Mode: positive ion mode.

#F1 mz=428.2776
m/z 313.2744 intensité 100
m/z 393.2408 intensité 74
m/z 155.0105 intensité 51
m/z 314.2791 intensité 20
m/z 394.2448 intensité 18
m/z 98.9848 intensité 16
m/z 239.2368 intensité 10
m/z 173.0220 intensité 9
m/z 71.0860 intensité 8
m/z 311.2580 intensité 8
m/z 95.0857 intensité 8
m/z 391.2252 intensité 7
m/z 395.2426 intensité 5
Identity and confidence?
Ion formula C19H43NO7P+; adduct and structure open. Class: Glycerophospholipids. Retention time: 7.5 min. Collision energy 20.
Annotated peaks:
  393.2408 C19H38O6P+
  239.2368 C16H31O+
  155.0105 C3H8O5P+
  98.9848 H4O4P+
  95.0857 C7H11+
  71.0860 C5H11+

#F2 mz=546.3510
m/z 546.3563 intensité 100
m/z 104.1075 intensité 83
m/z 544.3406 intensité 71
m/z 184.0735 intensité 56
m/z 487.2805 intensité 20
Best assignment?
Likely the lipid LPC 20:3 (C28H52NO7P, [M+H]+). Retention time: 7.5 min. Collision energy 20.
Annotated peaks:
  546.3563 C28H53NO7P+ (precursor)
  487.2805 C25H44O7P+
  184.0735 C5H15NO4P+
  104.1075 C5H14NO+

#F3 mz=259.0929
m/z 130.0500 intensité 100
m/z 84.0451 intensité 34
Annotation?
Ion formula C10H15N2O6+; adduct and structure open. Class: Carboxylic acids and derivatives. Retention time: 7.5 min. Collision energy 20.
Annotated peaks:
  130.0500 C5H8NO3+
  84.0451 C4H6NO+

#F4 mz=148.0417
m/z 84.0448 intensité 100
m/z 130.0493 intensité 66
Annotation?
Likely formula C5H9NO2S ([M+H]+, ion C5H10NO2S+). Retention time: 7.5 min. Collision energy 20.
Annotated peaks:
  84.0448 C4H6NO+

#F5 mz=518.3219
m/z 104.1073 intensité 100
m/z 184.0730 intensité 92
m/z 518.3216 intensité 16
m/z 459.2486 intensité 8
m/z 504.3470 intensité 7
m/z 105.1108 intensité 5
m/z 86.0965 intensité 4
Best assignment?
Likely formula C26H48NO7P ([M+H]+, ion C26H49NO7P+). Class: Glycerophospholipids. Retention time: 7.6 min. Collision energy 20.
Annotated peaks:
  518.3216 C26H49NO7P+ (precursor)
  459.2486 C23H40O7P+
  184.0730 C5H15NO4P+
  104.1073 C5H14NO+

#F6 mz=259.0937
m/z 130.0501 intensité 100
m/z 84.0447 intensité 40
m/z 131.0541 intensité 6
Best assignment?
Ion formula C10H15N2O6+; adduct and structure open. Class: Carboxylic acids and derivatives. Retention time: 7.6 min. Collision energy 20.
Annotated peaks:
  130.0501 C5H8NO3+
  84.0447 C4H6NO+

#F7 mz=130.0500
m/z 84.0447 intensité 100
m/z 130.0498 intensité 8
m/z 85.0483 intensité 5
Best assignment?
Likely formula C5H7NO3 ([M+H]+, ion C5H8NO3+). A better scan would help confirm this. Retention time: 7.6 min. Collision energy 20.
Ranked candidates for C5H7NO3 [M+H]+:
  Pyroglutamic acid, O=C1CCC(C(=O)O)N1 (20%)
  4-hydroxy-2,3-dihydro-1H-pyrrole-2-carboxylic acid, O=C(O)C1CC(O)=CN1 (6%)
  3,4-dihydro-2H-1,4-oxazine-3-carboxylic acid, O=C(O)C1COC=CN1 (5%)
  other (69%)
Annotated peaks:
  130.0498 C5H8NO3+ (precursor)
  84.0447 C4H6NO+

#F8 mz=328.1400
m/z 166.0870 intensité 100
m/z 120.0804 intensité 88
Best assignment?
Ion formula probably C15H22NO7+. Retention time: 7.7 min. Collision energy 20.
Annotated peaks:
  166.0870 C9H12NO2+
  120.0804 C8H10N+

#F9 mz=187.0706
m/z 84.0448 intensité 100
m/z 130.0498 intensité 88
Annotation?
Ion formula C7H11N2O4+; adduct and structure open. Class: Carboxylic acids and derivatives. Retention time: 7.8 min. Collision energy 20.
Ranked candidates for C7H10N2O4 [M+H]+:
  NCC(=O)N1C(=O)CCC1C(=O)O (in silico) (14%)
  Pyroglutamylglycine, O=C(O)CNC(=O)C1CCC(O)=N1 (5%)
  other (81%)
Annotated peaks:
  130.0498 C5H8NO3+
  84.0448 C4H6NO+

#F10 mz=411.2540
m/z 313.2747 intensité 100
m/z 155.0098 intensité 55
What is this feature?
Likely the lipid LPA 16:0 (C19H39O7P, [M+H]+). Retention time: 7.8 min. Collision energy 20.
Annotated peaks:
  313.2747 C19H37O3+
  155.0098 C3H8O5P+

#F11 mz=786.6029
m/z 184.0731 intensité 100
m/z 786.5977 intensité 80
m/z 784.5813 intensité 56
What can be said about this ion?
Ion formula C44H85NO8P+; adduct and structure open. Class: Glycerophospholipids. A better scan would help confirm this. Retention time: 7.8 min. Collision energy 20.
Annotated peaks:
  786.5977 C44H85NO8P+ (precursor)
  184.0731 C5H15NO4P+

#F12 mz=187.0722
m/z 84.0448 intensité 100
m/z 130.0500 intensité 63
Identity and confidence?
Ion formula C7H11N2O4+; adduct and structure open. Class: Carboxylic acids and derivatives. Retention time: 7.8 min. Collision energy 20.
Ranked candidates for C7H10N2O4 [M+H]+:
  NCC(=O)N1C(=O)CCC1C(=O)O (in silico) (14%)
  Pyroglutamylglycine, O=C(O)CNC(=O)C1CCC(O)=N1 (5%)
  other (81%)
Annotated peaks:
  130.0500 C5H8NO3+
  84.0448 C4H6NO+

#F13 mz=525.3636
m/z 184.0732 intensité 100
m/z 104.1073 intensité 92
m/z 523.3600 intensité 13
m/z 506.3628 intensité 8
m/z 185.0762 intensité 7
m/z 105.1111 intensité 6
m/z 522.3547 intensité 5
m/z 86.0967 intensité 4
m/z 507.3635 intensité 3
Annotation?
Ion formula probably C25H54N2O7P+. Class: Glycerophospholipids. Retention time: 7.8 min. Collision energy 20.
Annotated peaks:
  184.0732 C5H15NO4P+
  104.1073 C5H14NO+

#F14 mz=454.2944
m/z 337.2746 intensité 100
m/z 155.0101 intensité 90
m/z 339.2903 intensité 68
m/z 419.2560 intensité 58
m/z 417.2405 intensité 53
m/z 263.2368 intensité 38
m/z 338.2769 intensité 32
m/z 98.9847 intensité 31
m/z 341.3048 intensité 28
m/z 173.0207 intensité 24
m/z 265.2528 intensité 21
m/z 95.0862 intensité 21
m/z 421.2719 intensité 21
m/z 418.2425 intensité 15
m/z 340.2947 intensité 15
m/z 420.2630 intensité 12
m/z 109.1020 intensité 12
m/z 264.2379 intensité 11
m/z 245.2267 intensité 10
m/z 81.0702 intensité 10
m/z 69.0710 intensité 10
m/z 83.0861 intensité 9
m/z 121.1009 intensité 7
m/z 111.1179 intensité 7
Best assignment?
Ion formula probably C21H45NO7P+. Another ion of the same compound would help confirm this. Retention time: 7.8 min. Collision energy 20.
Annotated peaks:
  419.2560 C21H40O6P+
  265.2528 C18H33O+
  263.2368 C18H31O+
  245.2267 C18H29+
  173.0207 C3H10O6P+
  155.0101 C3H8O5P+
  121.1009 C9H13+
  111.1179 C8H15+
  109.1020 C8H13+
  98.9847 H4O4P+
  95.0862 C7H11+
  83.0861 C6H11+
  81.0702 C6H9+
  69.0710 C5H9+

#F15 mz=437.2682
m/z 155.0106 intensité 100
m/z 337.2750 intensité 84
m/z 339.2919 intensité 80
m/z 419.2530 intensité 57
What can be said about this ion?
Likely formula C21H41O7P ([M+H]+, ion C21H42O7P+). Class: Glycerophospholipids. Retention time: 7.8 min. Collision energy 20.
Annotated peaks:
  419.2530 C21H40O6P+
  339.2919 C21H39O3+
  337.2750 C21H37O3+
  155.0106 C3H8O5P+

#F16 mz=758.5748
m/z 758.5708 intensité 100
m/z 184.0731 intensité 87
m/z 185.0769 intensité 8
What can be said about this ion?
Likely formula C42H80NO8P ([M+H]+, ion C42H81NO8P+). Class: Glycerophospholipids. Retention time: 7.9 min. Collision energy 20.
Annotated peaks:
  758.5708 C42H81NO8P+ (precursor)
  184.0731 C5H15NO4P+

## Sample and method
Species: Homo sapiens
Acquired on: Bruker Impact II QqTOF
Material: serum
Method: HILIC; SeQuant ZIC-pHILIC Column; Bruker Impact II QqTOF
Clinical group: compensated NAFLD-related cirrhosis
Sample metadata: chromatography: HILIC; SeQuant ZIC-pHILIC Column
Study: Cirrhosis-related metabolomics study
Repository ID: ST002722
